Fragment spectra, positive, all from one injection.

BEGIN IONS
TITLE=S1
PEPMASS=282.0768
149.0264 6
150.0907 5
162.0361 6
175.0910 6
178.0616 6
181.0219 7
182.0616 48
182.0953 11 C13H12N+ (loss of C3O4)
183.0610 11
191.0953 6
194.0587 14 C13H8NO+ (loss of C3H4O3)
210.0543 76 C13H8NO2+ (loss of C3H4O2)
210.0920 49 C14H12NO+ (loss of C2O3)
210.8643 6
211.0534 9
211.0998 17
216.9909 7
236.0655 8
236.9441 6
238.0863 100 C15H12NO2+ (loss of CO2)
239.0907 25
282.0748 32 C16H12NO4+ precursor
END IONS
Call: C16H12NO4+; most likely C16H11NO4 as [M+H]+. No structure assigned. This scan alone may not settle the call. (p = 0.76). Eluted at 0.3 min.

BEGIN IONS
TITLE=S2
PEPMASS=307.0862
93.0328 5 C6H5O+
96.0674 10
108.0432 19 C4H4N4+•
120.0447 55 C7H6NO+ (*c1ccc(NC=O)cc1)
121.0476 9
122.0701 17
123.0790 53 C6H9N3+•
124.0869 85 C6H10N3+ (*Nc1nc(C)cc(C)n1)
125.0753 9
136.0387 28 C7H6NO2+ (loss of C6H9N3OS)
137.0434 9
148.0491 9
184.0052 36 C7H6NO3S+ (*S(=O)(=O)c1ccc(NC=O)cc1)
186.0021 4
186.0342 16 C8H10O3S+•
204.0436 100 C6H10N3O3S+ (loss of C7H5N)
205.0482 6
213.1106 21
214.0982 8 C12H12N3O+ (loss of CH3NO2S)
241.1094 61
242.1154 17
307.0854 54 C13H15N4O3S+ precursor
END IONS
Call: [M+H]+ of C13H14N4O3S, probably Cc1cc(C)nc(NS(=O)(=O)c2ccc(NC=O)cc2)n1. Class: Benzene and substituted derivatives. (p = 0.71). Eluted at 2.6 min.
Possible structures for C13H14N4O3S [M+H]+ (probability): Cc1cc(C)nc(NS(=O)(=O)c2ccc(NC=O)cc2)n1: 71% | not listed: 29%

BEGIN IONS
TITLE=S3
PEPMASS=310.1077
182.0609 10
210.0552 23 C13H8NO2+ (loss of C5H8O2)
210.0915 18 C14H12NO+ (loss of C4H4O3)
238.0864 100 C15H12NO2+ (loss of C3H4O2)
239.0898 15
282.0754 23 C16H12NO4+ (loss of C2H4)
310.1070 34 C18H16NO4+ precursor
END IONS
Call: Best ion formula, uncertain: C18H16NO4+. (p = 0.58). Eluted at 2.7 min.

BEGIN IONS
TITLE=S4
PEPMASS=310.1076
182.0597 13 C12H8NO+ (loss of C6H8O3)
210.0549 21 C13H8NO2+ (loss of C5H8O2)
210.0909 16 C14H12NO+ (loss of C4H4O3)
238.0863 100 C15H12NO2+ (loss of C3H4O2)
239.0892 16
282.0757 19 C16H12NO4+ (loss of C2H4)
283.0812 5
310.1084 22 C18H16NO4+ precursor
END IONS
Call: Best ion formula, uncertain: C18H16NO4+. (p = 0.58). Eluted at 2.7 min.

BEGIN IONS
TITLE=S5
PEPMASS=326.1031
153.0459 6
163.1149 4
182.0604 47 C12H8NO+ (loss of C6H8O4)
183.0577 6
186.0529 9
194.0730 4
196.0770 7
200.0690 11
210.0550 77 C13H8NO2+ (loss of C5H8O3)
211.0591 16
226.0536 4
252.0662 9 C15H10NO3+ (loss of C3H6O2)
254.0448 29 C14H8NO4+ (loss of C4H8O)
268.0582 19
270.0753 11 C15H12NO4+ (loss of C3H4O)
271.0756 4
282.0760 100 C16H12NO4+ (loss of C2H4O)
283.0785 23
298.0696 17 C16H12NO5+ (loss of C2H4)
298.9954 4
299.0705 7
326.1032 32 C18H16NO5+ precursor
END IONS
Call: C18H16NO5+; most likely C18H15NO5 as [M+H]+. No structure assigned. (p = 0.72). Eluted at 2.9 min.

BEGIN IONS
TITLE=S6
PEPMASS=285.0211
92.0482 26
96.0437 4 C5H6NO+ (loss of C5H4ClN3OS)
108.0447 100 C6H6NO+ (loss of C4H4ClN3OS)
108.0685 9
109.0420 4
110.0618 7
132.0135 4
156.0112 92 C6H6NO2S+ (*S(=O)(=O)c1ccc(N)cc1)
158.0200 5
219.0867 5
END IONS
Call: [M+H]+ of C10H9ClN4O2S, probably Sulfachloropyridazine, Nc1ccc(S(=O)(=O)Nc2ccc(Cl)nn2)cc1. Class: Benzene and substituted derivatives. (p = 0.88). Eluted at 2.9 min.
Possible structures for C10H9ClN4O2S [M+H]+ (probability): Sulfachloropyridazine, Nc1ccc(S(=O)(=O)Nc2ccc(Cl)nn2)cc1: 88% | Sulfaclozine, Nc1ccc(S(=O)(=O)Nc2cncc(Cl)n2)cc1: 4% | not listed: 8%

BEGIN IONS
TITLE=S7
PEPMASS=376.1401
131.0331 6 C5H7O4+
152.9786 9
170.8578 5
171.1064 5
198.0908 72 C13H12NO+ (loss of C6H10O6)
199.0941 12
200.0729 5
214.0872 47
215.0925 14
226.0858 100 C14H12NO2+ (loss of C5H10O5)
227.0901 13
228.1026 5 C14H14NO2+ (loss of C5H8O5)
230.1165 5 C14H16NO2+ (loss of C5H6O5)
254.0819 32 C15H12NO3+ (loss of C4H10O4)
255.0916 8
267.9305 5
272.1077 5
284.8449 6
300.1206 15
323.0151 5
332.1518 12
359.2487 5
END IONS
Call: C19H22NO7+; most likely C19H21NO7 as [M+H]+. No structure assigned. (p = 0.86). Eluted at 3.0 min.

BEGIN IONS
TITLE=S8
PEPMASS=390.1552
214.0865 100 C13H12NO2+ (loss of C7H12O5)
215.0907 12
225.0779 6
226.0872 9
252.0641 28
270.0774 10
284.0926 9 C16H14NO4+ (loss of C4H10O3)
298.1082 6 C17H16NO4+ (loss of C3H8O3)
390.1548 4 C20H24NO7+ precursor
END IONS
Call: C20H24NO7+; most likely C20H23NO7 as [M+H]+. No structure assigned. (p = 0.74). Eluted at 3.0 min.

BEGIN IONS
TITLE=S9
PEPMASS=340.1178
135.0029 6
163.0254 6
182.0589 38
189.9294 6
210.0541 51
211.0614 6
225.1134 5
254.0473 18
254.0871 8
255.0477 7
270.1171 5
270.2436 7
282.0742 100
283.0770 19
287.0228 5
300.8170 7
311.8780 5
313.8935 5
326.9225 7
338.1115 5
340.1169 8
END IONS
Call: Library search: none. Formula candidates: C19H18NO5+ (45% of fragment height). The first would be C19H17NO5 as [M+H]+. Assuming C19H18NO5+: main product ions: 282.0742 C16H12NO4+, 210.0541 C13H8NO2+, 182.0589 C12H8NO+. Eluted at 3.2 min.

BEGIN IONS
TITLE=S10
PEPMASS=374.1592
140.0753 6
144.0014 5
193.9651 6
196.8595 5
210.0550 14 C13H8NO2+ (loss of C7H16O4)
210.0932 8
213.0758 5 C10H13O5+ (loss of C10H11NO)
226.0880 5
228.0986 8
229.1012 4 C18H13+ (loss of C2H11NO6)
236.0692 13
238.0856 33 C15H12NO2+ (loss of C5H12O4)
258.0172 5
268.0521 7
275.8815 5
282.0772 57
283.0783 7
291.0110 5
296.0900 100 C17H14NO4+ (loss of C3H10O2)
297.0944 13
310.1114 40
343.1283 5
END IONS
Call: Best ion formula, uncertain: C20H24NO6+. This scan alone may not settle the call. (p = 0.84). Eluted at 3.3 min.

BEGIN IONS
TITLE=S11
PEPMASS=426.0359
108.0455 12
109.0455 13
156.0117 100 C6H6NO2S+
156.0821 8
157.0130 6
158.0072 7
165.0472 5 C8H9N2S+
183.0925 8
184.9456 4
311.0095 5 C11H11N4OS3+ (loss of C4H5NO3)
326.9432 5
329.0256 9
418.2083 5
END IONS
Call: C15H16N5O4S3+; most likely C15H15N5O4S3 as [M+H]+. No structure assigned. (p = 0.80). Eluted at 3.9 min.
Possible structures for C15H15N5O4S3 [M+H]+ (probability): Cc1nnc(NS(=O)(=O)c2ccc(NS(=O)(=O)c3ccc(N)cc3)cc2)s1 (in silico): 23% | not listed: 77%

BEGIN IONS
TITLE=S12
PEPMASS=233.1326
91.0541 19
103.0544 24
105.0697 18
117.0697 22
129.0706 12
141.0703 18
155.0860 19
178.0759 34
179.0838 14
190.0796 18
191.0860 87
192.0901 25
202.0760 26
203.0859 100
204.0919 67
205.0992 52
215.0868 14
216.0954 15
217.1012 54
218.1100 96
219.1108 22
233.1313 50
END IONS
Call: Best ion formula, uncertain: C18H17+. The call may need more than this one scan. Eluted at 4.6 min.

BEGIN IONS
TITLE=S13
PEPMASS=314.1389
184.1119 19 C13H14N+ (loss of C5H6O4)
212.1069 33 C14H14NO+ (loss of C4H6O3)
213.1105 5
268.0975 100 C16H14NO3+ (loss of C2H6O)
269.0999 38
286.1072 20 C16H16NO4+ (loss of C2H4)
END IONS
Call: [M+H]+ of C18H19NO4, probably Coumarin 314, CCOC(=O)c1cc2cc3c4c(c2oc1=O)CCCN4CCC3. (p = 0.88). Eluted at 5.5 min.
Possible structures for C18H19NO4 [M+H]+ (probability): Coumarin 314, CCOC(=O)c1cc2cc3c4c(c2oc1=O)CCCN4CCC3: 88% | not listed: 12%

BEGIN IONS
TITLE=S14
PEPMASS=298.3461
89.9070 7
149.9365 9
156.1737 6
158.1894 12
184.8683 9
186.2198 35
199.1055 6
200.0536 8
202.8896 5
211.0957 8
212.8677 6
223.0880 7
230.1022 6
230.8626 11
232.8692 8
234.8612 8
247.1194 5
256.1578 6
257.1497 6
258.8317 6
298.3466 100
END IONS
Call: Best ion formula, uncertain: C20H44N+. Eluted at 6.6 min.

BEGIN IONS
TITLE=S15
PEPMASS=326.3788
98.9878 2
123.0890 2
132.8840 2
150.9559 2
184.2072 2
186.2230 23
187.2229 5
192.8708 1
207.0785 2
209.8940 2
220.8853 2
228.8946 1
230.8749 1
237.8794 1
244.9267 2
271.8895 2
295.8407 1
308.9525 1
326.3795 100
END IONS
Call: Ion formula C22H48N+; adduct and structure open. This scan alone may not settle the call. Eluted at 7.0 min.

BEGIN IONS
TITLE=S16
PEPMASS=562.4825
95.0846 2 C7H11+
123.1136 3
129.0495 4
133.0994 3
137.1302 5
149.1313 4 C11H17+
159.1044 3
163.1494 6
176.1283 3 C8H18NO3+
191.1767 4
193.1970 3
231.2093 3 C17H27+
282.2767 3
338.2651 5
352.2850 3 C21H38NO3+
508.4510 3 C35H58NO+ (loss of 3 H2O)
526.4642 13
527.4587 5
544.4721 49 C35H62NO3+ (loss of H2O)
545.4764 16
546.4832 3
562.4829 100 C35H64NO4+ precursor
END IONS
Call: Best ion formula, uncertain: C35H64NO4+. This scan alone may not settle the call. (p = 0.84). Eluted at 7.6 min.
Possible structures for C35H63NO4 [M+H]+ (probability): 35-aminobacteriohopane-31,32,33,34-tetrol, CC(CC(O)C(O)C(O)C(O)CN)C1CCC2(C)C1CCC1(C)C2CCC2C3(C)CCCC(C)(C)C3CCC21C: 10% | not listed: 90%

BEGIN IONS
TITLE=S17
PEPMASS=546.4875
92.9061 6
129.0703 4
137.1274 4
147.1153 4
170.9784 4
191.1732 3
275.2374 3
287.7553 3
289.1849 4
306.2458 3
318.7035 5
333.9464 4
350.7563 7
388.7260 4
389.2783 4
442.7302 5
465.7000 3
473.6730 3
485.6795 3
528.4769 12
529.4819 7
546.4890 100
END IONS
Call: Best ion formula, uncertain: C35H64NO3+. Eluted at 7.8 min.

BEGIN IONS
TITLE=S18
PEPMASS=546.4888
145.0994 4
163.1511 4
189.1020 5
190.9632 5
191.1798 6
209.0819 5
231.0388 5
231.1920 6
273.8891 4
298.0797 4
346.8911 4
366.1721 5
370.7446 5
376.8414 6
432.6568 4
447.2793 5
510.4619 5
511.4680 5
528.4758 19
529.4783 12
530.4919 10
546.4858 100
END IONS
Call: Best ion formula, uncertain: C35H64NO3+. This scan alone may not settle the call. Eluted at 7.8 min.

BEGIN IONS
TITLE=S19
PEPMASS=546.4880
121.0990 2
132.1009 1 C6H14NO2+
133.1033 2
135.1182 1
137.1329 3 C10H17+
149.1290 1
160.1293 2
161.1338 2
191.1800 5 C14H23+
203.1420 1 C14H19O+
203.1826 2
254.2126 2
286.2561 2
310.2090 1
336.2925 2
408.0595 1
492.4554 5 C35H58N+ (loss of 3 H2O)
510.4680 2 C35H60NO+ (loss of 2 H2O)
528.4788 22 C35H62NO2+ (loss of H2O)
529.4788 11
530.4799 2
546.4875 100 C35H64NO3+ precursor
END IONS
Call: Best ion formula, uncertain: C35H64NO3+. (p = 0.82). Eluted at 7.9 min.

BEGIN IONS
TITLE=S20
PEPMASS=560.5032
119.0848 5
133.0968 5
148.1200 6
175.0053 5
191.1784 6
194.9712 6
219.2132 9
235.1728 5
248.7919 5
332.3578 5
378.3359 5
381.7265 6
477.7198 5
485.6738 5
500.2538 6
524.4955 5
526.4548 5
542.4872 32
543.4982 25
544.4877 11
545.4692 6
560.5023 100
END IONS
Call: Best ion formula, uncertain: C36H66NO3+. Eluted at 8.2 min.

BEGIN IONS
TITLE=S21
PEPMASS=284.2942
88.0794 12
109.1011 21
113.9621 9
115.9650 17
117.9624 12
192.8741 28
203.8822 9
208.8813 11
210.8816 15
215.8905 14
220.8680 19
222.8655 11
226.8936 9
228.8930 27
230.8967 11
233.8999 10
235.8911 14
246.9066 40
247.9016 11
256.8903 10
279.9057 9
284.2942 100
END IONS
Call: Best ion formula, uncertain: C18H38NO+. Some main peaks are unassigned, so the spectrum may be mixed. Eluted at 8.4 min.

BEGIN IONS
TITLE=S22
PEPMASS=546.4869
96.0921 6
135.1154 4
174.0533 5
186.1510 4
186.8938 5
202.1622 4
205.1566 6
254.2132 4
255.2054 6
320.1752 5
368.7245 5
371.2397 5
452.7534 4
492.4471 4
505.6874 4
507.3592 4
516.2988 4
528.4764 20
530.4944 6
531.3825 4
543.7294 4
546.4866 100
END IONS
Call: Best ion formula, uncertain: C35H64NO3+. Eluted at 9.0 min.

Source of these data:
Mass spectrometer: impact
Sample metadata: material: standard mix (sulfamethazine, sulfadimethoxine); method: C18 RP-UHPLC, Bruker Maxis Impact, positive ESI; run type: standard
Study: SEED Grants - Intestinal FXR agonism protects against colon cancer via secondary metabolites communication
